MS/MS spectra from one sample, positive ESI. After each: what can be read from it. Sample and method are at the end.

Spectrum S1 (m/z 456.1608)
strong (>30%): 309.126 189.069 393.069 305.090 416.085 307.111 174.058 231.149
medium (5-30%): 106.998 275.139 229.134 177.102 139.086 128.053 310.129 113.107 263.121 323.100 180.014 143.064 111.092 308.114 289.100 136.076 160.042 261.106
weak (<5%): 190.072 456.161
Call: By mass alone: 139.086 C7H11N2O+, 136.076 C8H10NO+, 113.107 C6H13N2+, 111.092 C6H11N2+. Observed at 3.5 min.

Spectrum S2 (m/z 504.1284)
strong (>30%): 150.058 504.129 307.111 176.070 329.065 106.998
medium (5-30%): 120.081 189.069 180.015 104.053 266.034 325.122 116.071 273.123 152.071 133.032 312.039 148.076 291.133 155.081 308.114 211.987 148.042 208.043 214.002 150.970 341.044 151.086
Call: Ranked ion formulas (unconfirmed): C19H26N3O11S+ (score 0.66, explains 93%). If right, neutral C19H25N3O11S, [M+H]+. Under C19H26N3O11S+: assigned ions: 341.044 C13H13N2O7S+, 325.122 C15H21N2O4S+, 312.039 C9H14NO9S+, 307.111 C15H19N2O3S+, 291.133 C15H19N2O4+, 273.123 C15H17N2O3+, 214.002 C4H8NO7S+, 211.987 C4H6NO7S+, 208.043 C10H10NO2S+, 180.015 C4H6NO7+, 176.070 C10H10NO2+, 155.081 C7H11N2O2+, 152.071 C8H10NO2+, 151.086 C8H11N2O+, 150.970 C3H3O5S+, 150.058 C5H12NO2S+, 148.076 C9H10NO+, 148.042 C5H10NO2S+, 133.032 C5H9O2S+, 120.081 C8H10N+, 116.071 C5H10NO2+, 106.998 C2H3O5+, 104.053 C4H10NS+. Observed at 3.3 min.

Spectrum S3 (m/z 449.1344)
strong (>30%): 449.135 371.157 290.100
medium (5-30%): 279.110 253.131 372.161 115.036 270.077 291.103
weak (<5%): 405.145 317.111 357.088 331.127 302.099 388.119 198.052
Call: Ranked ion formulas (unconfirmed): C19H26N2NaO7S+ (score 0.10, explains 92%). Observed at 3.4 min.

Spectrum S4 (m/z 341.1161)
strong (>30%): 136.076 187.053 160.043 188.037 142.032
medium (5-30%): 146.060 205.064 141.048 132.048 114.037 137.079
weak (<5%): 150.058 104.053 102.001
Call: C15H21N2O5S+; most likely C15H20N2O5S as [M+H]+. No structure assigned. Estimated probability 0.76. Observed at 3.6 min.
Peak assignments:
m/z 104.053 C4H10NS+
m/z 114.037 C5H8NS+
m/z 132.048 C5H10NOS+
m/z 136.076 C8H10NO+
m/z 141.048 C6H9N2S+
m/z 142.032 C6H8NOS+
m/z 146.060 C9H8NO+
m/z 150.058 C5H12NO2S+
m/z 160.043 C6H10NO2S+
m/z 188.037 C7H10NO3S+
m/z 205.064 C7H13N2O3S+

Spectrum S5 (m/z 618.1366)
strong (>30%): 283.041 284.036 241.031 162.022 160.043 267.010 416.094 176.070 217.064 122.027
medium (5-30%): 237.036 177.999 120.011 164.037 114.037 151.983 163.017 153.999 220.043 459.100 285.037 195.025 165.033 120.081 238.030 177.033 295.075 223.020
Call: By mass alone: 120.081 C8H10N+. Ranked ion formulas (unconfirmed): C25H29N3NaO12S+ (score 0.11, explains 100%). Observed at 3.5 min.

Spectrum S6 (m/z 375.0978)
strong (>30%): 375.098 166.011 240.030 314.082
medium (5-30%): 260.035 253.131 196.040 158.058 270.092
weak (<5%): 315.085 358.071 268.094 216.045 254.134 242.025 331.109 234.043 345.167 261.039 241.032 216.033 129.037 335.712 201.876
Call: [M+Na]+ of C16H20N2O5S; a weak lead is Benzylpenicilloic acid, CC1(C)SC(C(NC(=O)Cc2ccccc2)C(=O)O)NC1C(=O)O or something close to it. This ion alone may not settle the call. Estimated probability 0.51. Observed at 2.3 min.
Peak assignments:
m/z 158.058 C8H9NNaO+
m/z 166.011 C5H5NNaO4+
m/z 240.030 C8H11NNaO4S+
m/z 242.025 C11H9NNaO2S+
m/z 253.131 C14H18N2NaO+
m/z 260.035 C11H11NNaO3S+
m/z 268.094 C14H15NNaO3+
m/z 270.092 C14H17NNaOS+
m/z 314.082 C15H17NNaO3S+ (CH3NO2 lost)
m/z 331.109 C15H20N2NaO3S+ (CO2 lost)
m/z 358.071 C16H17NNaO5S+ (NH3 lost)
m/z 375.098 precursor

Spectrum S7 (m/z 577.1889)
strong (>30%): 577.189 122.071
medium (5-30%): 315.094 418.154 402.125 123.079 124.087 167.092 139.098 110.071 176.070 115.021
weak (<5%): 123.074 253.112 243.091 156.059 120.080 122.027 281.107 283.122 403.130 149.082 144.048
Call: By mass alone: 139.098 C6H11N4+, 124.087 C6H10N3+, 122.071 C6H8N3+, 110.071 C5H8N3+. Observed at 3.3 min.

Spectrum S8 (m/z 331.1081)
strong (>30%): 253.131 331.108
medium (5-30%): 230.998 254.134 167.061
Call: [M+Na]+ of C15H20N2O3S, probably benzylpenilloic acid, CC1(C)SC(CNC(=O)Cc2ccccc2)NC1C(=O)O. This ion alone may not settle the call. Estimated probability 0.73. Observed at 1.8 min.
Peak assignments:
m/z 253.131 C14H18N2NaO+ (CH2O2S lost)
m/z 331.108 precursor

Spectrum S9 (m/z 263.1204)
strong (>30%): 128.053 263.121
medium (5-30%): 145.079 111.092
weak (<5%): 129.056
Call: Tentative composition C14H19N2OS+. Estimated probability 0.60. Observed at 3.0 min.
Peak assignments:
m/z 111.092 C6H11N2+
m/z 128.053 C6H10NS+
m/z 145.079 C6H13N2S+
m/z 263.121 precursor

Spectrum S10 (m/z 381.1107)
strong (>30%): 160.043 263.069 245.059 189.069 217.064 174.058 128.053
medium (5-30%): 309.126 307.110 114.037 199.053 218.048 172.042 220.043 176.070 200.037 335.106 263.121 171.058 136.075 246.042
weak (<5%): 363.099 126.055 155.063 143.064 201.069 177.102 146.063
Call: C17H21N2O6S+; most likely C17H20N2O6S as [M+H]+. No structure assigned. Estimated probability 0.84. Observed at 3.2 min.
Peak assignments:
m/z 114.037 C5H8NS+
m/z 126.055 C6H8NO2+
m/z 128.053 C6H10NS+
m/z 136.075 C8H10NO+
m/z 143.064 C6H11N2S+
m/z 155.063 C7H11N2S+
m/z 160.043 C6H10NO2S+
m/z 171.058 C7H11N2OS+
m/z 172.042 C7H10NO2S+
m/z 174.058 C7H12NO2S+
m/z 176.070 C10H10NO2+
m/z 200.037 C8H10NO3S+
m/z 218.048 C8H12NO4S+
m/z 220.043 C11H10NO2S+
m/z 245.059 C9H13N2O4S+
m/z 263.069 C9H15N2O5S+
m/z 263.121 C14H19N2OS+
m/z 307.110 C15H19N2O3S+ (C2H2O3 lost)
m/z 309.126 C15H21N2O3S+ (C2O3 lost)
m/z 335.106 C16H19N2O4S+ (CH2O2 lost)
m/z 363.099 C17H19N2O5S+ (H2O lost)
Ranked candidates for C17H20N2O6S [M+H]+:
CC1(C)SC(C(NC(=O)Cc2ccccc2)C(=O)O)N(C=O)C1C(=O)O: 43%
other: 57%

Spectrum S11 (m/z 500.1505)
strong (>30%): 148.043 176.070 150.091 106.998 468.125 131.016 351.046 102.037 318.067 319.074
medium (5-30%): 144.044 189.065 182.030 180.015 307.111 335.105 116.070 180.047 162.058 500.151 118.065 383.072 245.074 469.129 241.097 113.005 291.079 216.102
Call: Precursor loses CH4O to 468.125. By mass alone: 150.091 C9H12NO+, 118.065 C8H8N+, 116.070 C5H10NO2+. Observed at 3.4 min.

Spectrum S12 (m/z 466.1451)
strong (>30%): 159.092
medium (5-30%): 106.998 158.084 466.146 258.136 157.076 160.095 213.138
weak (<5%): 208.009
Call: By mass alone: 159.092 C10H11N2+, 157.076 C10H9N2+. Observed at 3.1 min.

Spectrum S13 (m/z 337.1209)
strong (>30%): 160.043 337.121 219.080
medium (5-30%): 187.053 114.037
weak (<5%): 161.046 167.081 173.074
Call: C16H21N2O4S+; most likely C16H20N2O4S as [M+H]+. No structure assigned. Estimated probability 0.87. Observed at 2.6 min.
Peak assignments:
m/z 114.037 C5H8NS+
m/z 160.043 C6H10NO2S+
m/z 219.080 C8H15N2O3S+
m/z 337.121 precursor

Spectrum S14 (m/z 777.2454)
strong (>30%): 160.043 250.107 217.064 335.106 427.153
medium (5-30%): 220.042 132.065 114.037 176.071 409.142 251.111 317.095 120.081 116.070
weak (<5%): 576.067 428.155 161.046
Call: By mass alone: 132.065 C5H10NO3+, 120.081 C8H10N+, 116.070 C5H10NO2+. Observed at 3.5 min.

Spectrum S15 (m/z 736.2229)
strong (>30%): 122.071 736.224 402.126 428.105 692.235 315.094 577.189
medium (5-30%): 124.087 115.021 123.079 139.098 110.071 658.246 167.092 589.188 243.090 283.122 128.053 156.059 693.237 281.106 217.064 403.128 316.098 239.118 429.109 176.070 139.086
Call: Precursor loses CO2 to 692.235. By mass alone: 139.098 C6H11N4+, 139.086 C7H11N2O+, 124.087 C6H10N3+, 122.071 C6H8N3+, 110.071 C5H8N3+. Observed at 3.2 min.

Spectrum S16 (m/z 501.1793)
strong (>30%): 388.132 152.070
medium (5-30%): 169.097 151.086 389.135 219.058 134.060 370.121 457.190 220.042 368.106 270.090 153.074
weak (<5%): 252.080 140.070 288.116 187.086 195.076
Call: Precursor loses CO2 to 457.190. By mass alone: 169.097 C8H13N2O2+, 152.070 C8H10NO2+, 151.086 C8H11N2O+. Ranked ion formulas (unconfirmed): C24H29N4O6S+ (score 0.13, explains 100%). Observed at 3.3 min.

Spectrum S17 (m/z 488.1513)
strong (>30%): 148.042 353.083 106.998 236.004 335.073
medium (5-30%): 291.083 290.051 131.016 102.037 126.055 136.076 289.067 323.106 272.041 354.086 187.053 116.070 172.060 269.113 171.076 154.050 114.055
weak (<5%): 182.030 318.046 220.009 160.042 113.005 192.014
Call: By mass alone: 171.076 C7H11N2O3+, 154.050 C7H8NO3+, 136.076 C8H10NO+, 126.055 C6H8NO2+, 116.070 C5H10NO2+, 114.055 C5H8NO2+. Ranked ion formulas (unconfirmed): C20H30N3O7S2+ (score 0.26, explains 100%). Observed at 2.7 min.

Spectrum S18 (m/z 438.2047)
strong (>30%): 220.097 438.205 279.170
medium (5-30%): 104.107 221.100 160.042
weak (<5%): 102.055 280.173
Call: Ranked ion formulas (unconfirmed): C21H32N3O5S+ (score 0.53, explains 100%). If right, neutral C21H31N3O5S, [M+H]+. Under C21H32N3O5S+: peaks explained: 279.170 C15H23N2O3+, 220.097 C12H14NO3+, 160.042 C6H10NO2S+, 104.107 C5H14NO+, 102.055 C4H8NO2+. Observed at 2.9 min.

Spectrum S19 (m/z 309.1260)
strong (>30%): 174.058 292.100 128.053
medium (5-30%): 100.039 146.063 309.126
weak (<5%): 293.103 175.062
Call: [M+H]+ of C15H20N2O3S; a weak lead is benzylpenilloic acid, CC1(C)SC(CNC(=O)Cc2ccccc2)NC1C(=O)O or something close to it. Class: Carboxylic acids and derivatives. Estimated probability 0.52. Observed at 1.9 min.
Peak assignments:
m/z 100.039 C4H6NO2+
m/z 128.053 C6H10NS+
m/z 146.063 C6H12NOS+
m/z 174.058 C7H12NO2S+
m/z 292.100 C15H18NO3S+ (NH3 lost)
m/z 309.126 precursor
Ranked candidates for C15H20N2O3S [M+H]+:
benzylpenilloic acid, CC1(C)SC(CNC(=O)Cc2ccccc2)NC1C(=O)O: 45%
other: 55%

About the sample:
Sample origin: Mus musculus
Instrument: Q Exactive
Preparation in this study: Culture extracted with methanol-water (1:1), fractionated by C18 reversed-phase chromatography; fractions analysed on Q Exactive, ESI positive, C18 column, sulfadimethoxine internal standard.
Run details: extract: methanol-water (1:1), C18 fractions; method: Q Exactive, C18 reverse phase, ESI positive, data-dependent MS/MS; material: primary neuronal culture
Project: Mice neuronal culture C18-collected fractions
